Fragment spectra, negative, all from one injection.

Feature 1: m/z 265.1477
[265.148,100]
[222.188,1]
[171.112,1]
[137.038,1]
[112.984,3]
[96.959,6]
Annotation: Ion formula probably C12H25O4S-. Retention time: 13.3 min. Collision energy 25.

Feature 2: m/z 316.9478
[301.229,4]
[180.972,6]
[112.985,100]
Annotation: Reads as inorganic or metal-containing ion. Retention time: 13.3 min. Collision energy 25.

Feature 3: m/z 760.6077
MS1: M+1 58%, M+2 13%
[139.006,5]
[112.985,100] C2F3O2-
Annotation: A weak lead: Cer 42:2;O2, C42H81NO3, [M+CF3COO]-. Another ion of the same compound would help confirm this. Retention time: 13.4 min. Collision energy 25.

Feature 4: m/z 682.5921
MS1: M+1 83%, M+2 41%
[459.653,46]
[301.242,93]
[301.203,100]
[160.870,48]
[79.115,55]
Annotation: Ion formula probably C42H81ClNO3-. Another ion of the same compound would help confirm this. Retention time: 13.3 min. Collision energy 25.

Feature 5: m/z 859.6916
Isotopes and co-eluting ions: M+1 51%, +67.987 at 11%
[799.670,100] C46H92N2O6P- (loss of C2H4O2)
[168.042,9] C4H11NO4P-
Annotation: Ion C48H96N2O8P-, likely [M+HCOO]- of C47H95N2O6P; structure open. Retention time: 13.2 min. Collision energy 25.

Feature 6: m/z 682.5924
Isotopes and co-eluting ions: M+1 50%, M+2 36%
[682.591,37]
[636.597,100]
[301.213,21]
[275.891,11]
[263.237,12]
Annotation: Reads as inorganic or metal-containing ion. Retention time: 13.2 min. Collision energy 25.

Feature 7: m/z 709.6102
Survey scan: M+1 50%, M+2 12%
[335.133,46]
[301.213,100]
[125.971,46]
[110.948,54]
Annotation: Ion formula probably C42H81N2O6-. Retention time: 13.2 min. Collision energy 25.

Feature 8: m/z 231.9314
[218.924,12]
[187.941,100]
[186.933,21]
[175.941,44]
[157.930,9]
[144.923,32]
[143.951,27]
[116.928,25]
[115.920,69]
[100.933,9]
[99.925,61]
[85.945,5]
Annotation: Reads as inorganic or metal-containing ion. Retention time: 13.3 min. Collision energy 25.

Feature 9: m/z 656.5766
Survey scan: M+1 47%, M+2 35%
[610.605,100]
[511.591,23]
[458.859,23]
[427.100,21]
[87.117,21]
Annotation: Reads as inorganic or metal-containing ion. Retention time: 13.2 min. Collision energy 25.

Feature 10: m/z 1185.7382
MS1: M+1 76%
[1185.732,70] precursor
[763.286,7] C34H53O15P2-
[695.466,37] C39H68O8P-
[547.759,7]
[433.236,63] C21H38O7P-
[415.225,31] C21H36O6P-
[301.240,17]
[301.201,13] C16H29O5-
[290.691,6]
[279.232,77] C18H31O2-
[168.043,8]
[160.048,6]
[152.995,100] C3H6O5P-
[110.933,6]
[98.951,6]
[78.958,29]
Annotation: Ion C63H111O16P2-, likely [M-H]- of C63H112O16P2; structure open. Class: Glycerophospholipids. Retention time: 13.1 min. Collision energy 25.
Ranked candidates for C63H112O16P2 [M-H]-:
CCCCCC=CCC=CCCCCCCCC(=O)OCC(O)COP(=O)(O)OCC(O)COP(=O)(O)OCC(COC(=O)CCCCCCCC=CCC=CCCCCC)OC(=O)CCCCCCCC=CCC=CCCCCC, p=0.43
1,2,2'-trilinoleoyl-,1'-monolysocardiolipin, CCCCCC=CCC=CCCCCCCCC(=O)OCC(COP(=O)(O)OCC(O)COP(=O)(O)OCC(CO)OC(=O)CCCCCCCC=CCC=CCCCCC)OC(=O)CCCCCCCC=CCC=CCCCCC, p=0.15
other, p=0.42

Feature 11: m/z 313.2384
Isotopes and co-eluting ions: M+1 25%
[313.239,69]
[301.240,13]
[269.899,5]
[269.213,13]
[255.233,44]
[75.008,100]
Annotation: Ion C18H33O4-, likely [M-H]- of C18H34O4; structure open. Retention time: 13.2 min. Collision energy 25.

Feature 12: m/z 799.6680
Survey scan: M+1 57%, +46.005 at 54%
[799.670,100] precursor
[199.911,1]
[168.042,17] C4H11NO4P-
[78.958,5]
Annotation: Ion C46H92N2O6P-, likely [M-H]- of C46H93N2O6P; structure open. Retention time: 13.1 min. Collision energy 25.

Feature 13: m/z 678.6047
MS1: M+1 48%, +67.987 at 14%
[632.600,100] C41H78NO3- (loss of CH2O2)
[602.588,7] C40H76NO2- (loss of C2H4O3)
[600.574,5] C40H74NO2- (loss of C2H6O3)
[378.377,7]
[301.242,5]
[301.208,9]
[284.765,5]
[267.231,5]
[168.053,4]
Annotation: Ion formula C42H80NO5-; adduct and structure open. Class: Sphingolipids. This scan alone may not settle the call. Retention time: 13.2 min. Collision energy 25.

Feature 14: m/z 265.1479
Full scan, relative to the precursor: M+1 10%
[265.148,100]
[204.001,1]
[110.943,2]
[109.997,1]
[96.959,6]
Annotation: Ion formula probably C12H25O4S-. Retention time: 13.2 min. Collision energy 25.

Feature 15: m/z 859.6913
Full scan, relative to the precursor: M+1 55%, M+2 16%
[799.670,100] C46H92N2O6P- (loss of C2H4O2)
[168.042,9] C4H11NO4P-
Annotation: Ion C48H96N2O8P-, likely [M+HCOO]- of C47H95N2O6P; structure open. Retention time: 13.1 min. Collision energy 25.

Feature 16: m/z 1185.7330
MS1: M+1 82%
[1185.733,69] precursor
[770.256,7]
[695.461,30] C32H73O11P2-
[537.482,7]
[433.237,55] C21H38O7P-
[415.225,36] C21H36O6P-
[279.233,70] C18H31O2-
[214.042,7]
[152.995,100] C3H6O5P-
[144.017,7]
[96.968,6]
[78.958,24]
Annotation: Ion C63H111O16P2-, likely [M-H]- of C63H112O16P2; structure open. Class: Glycerophospholipids. Retention time: 13.3 min. Collision energy 25.
Ranked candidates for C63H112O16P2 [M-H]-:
CCCCCC=CCC=CCCCCCCCC(=O)OCC(O)COP(=O)(O)OCC(O)COP(=O)(O)OCC(COC(=O)CCCCCCCC=CCC=CCCCCC)OC(=O)CCCCCCCC=CCC=CCCCCC, p=0.43
1,2,2'-trilinoleoyl-,1'-monolysocardiolipin, CCCCCC=CCC=CCCCCCCCC(=O)OCC(COP(=O)(O)OCC(O)COP(=O)(O)OCC(CO)OC(=O)CCCCCCCC=CCC=CCCCCC)OC(=O)CCCCCCCC=CCC=CCCCCC, p=0.15
other, p=0.42

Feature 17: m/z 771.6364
[771.639,100] precursor
[142.985,3]
[140.011,12] C2H7NO4P-
[123.011,7]
[110.937,3]
[78.958,5] O3P-
Annotation: A weak lead: PE-Cer 42:1;O2, C44H89N2O6P, [M-H]-. This scan alone may not settle the call. Retention time: 13.4 min. Collision energy 25.

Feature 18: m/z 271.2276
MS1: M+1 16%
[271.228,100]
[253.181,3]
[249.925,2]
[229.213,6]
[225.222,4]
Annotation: Ion formula C16H31O3-; adduct and structure open. This scan alone may not settle the call. Retention time: 13.2 min. Collision energy 25.

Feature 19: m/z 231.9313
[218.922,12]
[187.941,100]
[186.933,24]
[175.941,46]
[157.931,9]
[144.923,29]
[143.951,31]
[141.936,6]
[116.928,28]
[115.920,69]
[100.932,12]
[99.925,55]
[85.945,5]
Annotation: Reads as inorganic or metal-containing ion. Retention time: 13.1 min. Collision energy 25.

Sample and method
MS platform: Thermo Q Exactive Plus Orbitrap
This injection: method: negative mode, reversed phase C18; run type: pooled QC; material: Liver; chromatography: Reversed phase; ACQUITY UPLC CSH C18 (100 x 2.1mm,1.7um)
Dataset: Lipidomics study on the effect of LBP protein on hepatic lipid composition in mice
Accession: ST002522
